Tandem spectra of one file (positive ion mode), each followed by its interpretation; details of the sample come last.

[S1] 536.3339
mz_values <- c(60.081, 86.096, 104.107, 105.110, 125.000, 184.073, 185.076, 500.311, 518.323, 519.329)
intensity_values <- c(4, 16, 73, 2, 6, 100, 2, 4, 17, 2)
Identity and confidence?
Losses from the precursor: H2O to 518.323. A weak lead: LPC 18:2;O, C26H50NO8P, [M+H]+. Eluted at 5.0 min.

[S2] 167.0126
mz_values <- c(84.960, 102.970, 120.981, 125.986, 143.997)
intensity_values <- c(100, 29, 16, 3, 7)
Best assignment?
Reads as inorganic or metal-containing ion. Eluted at 5.0 min.

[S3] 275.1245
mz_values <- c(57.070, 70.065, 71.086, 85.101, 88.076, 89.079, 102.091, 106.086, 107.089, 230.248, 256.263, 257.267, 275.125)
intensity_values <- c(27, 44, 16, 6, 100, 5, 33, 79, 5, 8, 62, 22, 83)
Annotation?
Best ion formula, uncertain: C11H19N2O6+. This spectrum alone may not be enough to confirm it. Eluted at 5.0 min.
Chance of each structure for C11H18N2O6 [M+H]+: CCC(NC(=O)CCC(NC(C)=O)C(=O)O)C(=O)O (in silico) 0.12; none of these 0.88
